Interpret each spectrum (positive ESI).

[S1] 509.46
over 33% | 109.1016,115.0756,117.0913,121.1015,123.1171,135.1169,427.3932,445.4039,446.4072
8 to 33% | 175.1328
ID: Low-mass fragments fit 123.1171 C9H15+, 121.1015 C9H13+, 117.0913 C6H13O2+, 115.0756 C6H11O2+, 109.1016 C8H13+. Observed at 55.5 min.

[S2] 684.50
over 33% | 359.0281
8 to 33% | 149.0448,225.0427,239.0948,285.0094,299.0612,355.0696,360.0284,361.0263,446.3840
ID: Reads as siloxane background ion. Estimated probability 0.95. Observed at 55.8 min.

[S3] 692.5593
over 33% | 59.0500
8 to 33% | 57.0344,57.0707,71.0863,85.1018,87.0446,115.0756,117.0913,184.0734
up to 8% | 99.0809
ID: Low-mass fragments fit 117.0913 C6H13O2+, 115.0756 C6H11O2+, 99.0809 C6H11O+, 87.0446 C4H7O2+, 85.1018 C6H13+, 71.0863 C5H11+, 59.0500 C3H7O+. Observed at 55.6 min.

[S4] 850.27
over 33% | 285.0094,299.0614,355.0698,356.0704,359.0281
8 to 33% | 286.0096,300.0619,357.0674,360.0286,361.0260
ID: Reads as siloxane background ion. Estimated probability 0.95. Observed at 55.8 min.

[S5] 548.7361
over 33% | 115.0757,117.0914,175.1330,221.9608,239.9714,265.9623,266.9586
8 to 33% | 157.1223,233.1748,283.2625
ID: Low-mass fragments fit 117.0914 C6H13O2+, 115.0757 C6H11O2+. Observed at 55.7 min.

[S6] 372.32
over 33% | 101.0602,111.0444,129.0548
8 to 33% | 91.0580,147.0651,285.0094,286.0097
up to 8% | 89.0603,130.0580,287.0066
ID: Low-mass fragments fit 129.0548 C6H9O3+, 111.0444 C6H7O2+, 101.0602 C5H9O2+, 89.0603 C4H9O2+. Observed at 55.8 min.

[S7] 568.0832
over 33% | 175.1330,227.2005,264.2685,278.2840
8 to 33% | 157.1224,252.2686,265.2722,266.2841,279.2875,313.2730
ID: No confident match or formula. Observed at 55.4 min.

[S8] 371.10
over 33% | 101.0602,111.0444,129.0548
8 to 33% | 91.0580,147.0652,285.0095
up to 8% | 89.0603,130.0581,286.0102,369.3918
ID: Low-mass fragments fit 129.0548 C6H9O3+, 111.0444 C6H7O2+, 101.0602 C5H9O2+, 89.0603 C4H9O2+. Observed at 55.5 min.

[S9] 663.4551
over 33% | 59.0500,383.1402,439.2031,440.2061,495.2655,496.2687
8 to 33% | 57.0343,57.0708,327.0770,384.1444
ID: Low-mass fragments fit 59.0500 C3H7O+, 57.0343 C3H5O+. Observed at 55.8 min.

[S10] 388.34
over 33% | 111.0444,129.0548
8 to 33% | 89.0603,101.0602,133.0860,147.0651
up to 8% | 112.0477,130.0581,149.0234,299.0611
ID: Low-mass fragments fit 111.0444 C6H7O2+, 101.0602 C5H9O2+, 89.0603 C4H9O2+. Often a marker: 89.0603 (polyethylene glycol unit); isomers are possible. Observed at 55.8 min.

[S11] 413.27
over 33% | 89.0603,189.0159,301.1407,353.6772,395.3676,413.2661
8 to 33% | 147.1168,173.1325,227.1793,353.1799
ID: Low-mass fragments fit 89.0603 C4H9O2+. Often a marker: 89.0603 (polyethylene glycol unit); isomers are possible. Observed at 55.6 min.

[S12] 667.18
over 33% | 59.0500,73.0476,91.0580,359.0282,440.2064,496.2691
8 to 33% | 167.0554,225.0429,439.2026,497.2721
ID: Low-mass fragments fit 59.0500 C3H7O+. Observed at 55.8 min.

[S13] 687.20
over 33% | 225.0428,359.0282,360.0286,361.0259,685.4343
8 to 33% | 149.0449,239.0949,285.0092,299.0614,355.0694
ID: Reads as siloxane background ion. Estimated probability 0.95. Observed at 55.8 min.

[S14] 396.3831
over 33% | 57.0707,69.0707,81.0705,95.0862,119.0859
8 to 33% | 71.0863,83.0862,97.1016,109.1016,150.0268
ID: Low-mass fragments fit 119.0859 C9H11+, 109.1016 C8H13+, 97.1016 C7H13+, 95.0862 C7H11+, 83.0862 C6H11+, 81.0705 C6H9+, 71.0863 C5H11+, 69.0707 C5H9+. Observed at 55.5 min.

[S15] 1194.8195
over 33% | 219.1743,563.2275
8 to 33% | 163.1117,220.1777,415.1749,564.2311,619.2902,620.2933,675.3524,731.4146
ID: No annotation. Observed at 55.5 min.

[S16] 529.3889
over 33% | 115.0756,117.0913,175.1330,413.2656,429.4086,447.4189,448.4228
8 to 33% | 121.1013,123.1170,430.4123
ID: Low-mass fragments fit 123.1170 C9H15+, 121.1013 C9H13+, 117.0913 C6H13O2+, 115.0756 C6H11O2+. Observed at 55.9 min.

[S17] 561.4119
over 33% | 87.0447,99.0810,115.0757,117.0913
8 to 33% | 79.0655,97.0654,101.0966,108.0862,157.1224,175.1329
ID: Low-mass fragments fit 117.0913 C6H13O2+, 115.0757 C6H11O2+, 101.0966 C6H13O+, 99.0810 C6H11O+, 97.0654 C6H9O+, 87.0447 C4H7O2+. Observed at 55.5 min.

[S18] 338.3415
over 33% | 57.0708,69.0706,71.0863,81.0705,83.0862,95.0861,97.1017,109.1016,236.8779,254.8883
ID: Low-mass fragments fit 109.1016 C8H13+, 97.1017 C7H13+, 95.0861 C7H11+, 83.0862 C6H11+, 81.0705 C6H9+, 71.0863 C5H11+, 69.0706 C5H9+. Observed at 55.7 min.

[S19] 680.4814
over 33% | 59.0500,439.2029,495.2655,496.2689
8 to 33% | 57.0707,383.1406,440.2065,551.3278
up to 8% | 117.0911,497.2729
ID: Low-mass fragments fit 117.0911 C6H13O2+, 59.0500 C3H7O+. Observed at 55.9 min.

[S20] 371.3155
over 33% | 73.0475,101.0602,111.0444,129.0548
8 to 33% | 57.0707,71.0863,83.0498,91.0580,147.0652,285.0093
ID: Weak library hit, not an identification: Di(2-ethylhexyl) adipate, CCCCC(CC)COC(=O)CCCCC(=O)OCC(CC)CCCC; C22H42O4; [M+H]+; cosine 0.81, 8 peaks. Low-mass fragments fit 129.0548 C6H9O3+, 111.0444 C6H7O2+, 101.0602 C5H9O2+, 83.0498 C5H7O+, 71.0863 C5H11+. Observed at 55.6 min.

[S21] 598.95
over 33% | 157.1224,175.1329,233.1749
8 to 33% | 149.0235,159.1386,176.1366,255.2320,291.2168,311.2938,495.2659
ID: Low-mass fragments fit 159.1386 C9H19O2+. Observed at 55.4 min.

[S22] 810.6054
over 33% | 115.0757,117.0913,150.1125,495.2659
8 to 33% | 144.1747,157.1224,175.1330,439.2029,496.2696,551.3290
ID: Low-mass fragments fit 117.0913 C6H13O2+, 115.0757 C6H11O2+. Observed at 55.6 min.

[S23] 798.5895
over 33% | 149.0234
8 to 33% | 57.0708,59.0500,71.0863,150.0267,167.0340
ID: Low-mass fragments fit 71.0863 C5H11+, 59.0500 C3H7O+. Observed at 55.8 min.

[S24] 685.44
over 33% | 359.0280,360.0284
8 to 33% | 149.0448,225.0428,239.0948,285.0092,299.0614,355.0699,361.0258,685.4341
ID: Reads as siloxane background ion. Estimated probability 0.95. Observed at 55.8 min.

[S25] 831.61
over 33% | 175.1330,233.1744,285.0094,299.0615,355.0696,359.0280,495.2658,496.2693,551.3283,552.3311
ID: Reads as siloxane background ion. Estimated probability 0.95. Observed at 55.8 min.

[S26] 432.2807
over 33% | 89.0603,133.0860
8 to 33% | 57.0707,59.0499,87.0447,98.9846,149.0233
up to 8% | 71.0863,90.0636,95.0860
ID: Low-mass fragments fit 89.0603 C4H9O2+, 87.0447 C4H7O2+, 71.0863 C5H11+, 59.0499 C3H7O+. Often a marker: 89.0603 (polyethylene glycol unit); isomers are possible. Observed at 55.9 min.

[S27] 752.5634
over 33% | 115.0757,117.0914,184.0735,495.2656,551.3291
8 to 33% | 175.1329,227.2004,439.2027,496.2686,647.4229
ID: Low-mass fragments fit 117.0914 C6H13O2+, 115.0757 C6H11O2+. Observed at 55.4 min.

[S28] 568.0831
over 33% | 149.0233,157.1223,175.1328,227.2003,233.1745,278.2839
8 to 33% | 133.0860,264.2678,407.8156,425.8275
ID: Unassigned. Observed at 55.9 min.

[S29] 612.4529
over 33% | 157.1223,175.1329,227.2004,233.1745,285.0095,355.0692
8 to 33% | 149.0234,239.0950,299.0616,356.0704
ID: Unassigned. Observed at 55.7 min.

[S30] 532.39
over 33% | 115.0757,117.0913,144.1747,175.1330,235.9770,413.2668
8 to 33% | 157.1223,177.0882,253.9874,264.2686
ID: Low-mass fragments fit 117.0913 C6H13O2+, 115.0757 C6H11O2+. Observed at 55.8 min.

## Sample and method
Organism or sample type: Theonella swinhoei
MS platform: Q Exactive
Study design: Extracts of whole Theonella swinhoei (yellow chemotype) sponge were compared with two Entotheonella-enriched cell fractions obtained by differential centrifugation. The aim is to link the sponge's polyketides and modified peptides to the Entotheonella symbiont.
Sample metadata: strain: yellow chemotype; material: whole sponge
Dataset: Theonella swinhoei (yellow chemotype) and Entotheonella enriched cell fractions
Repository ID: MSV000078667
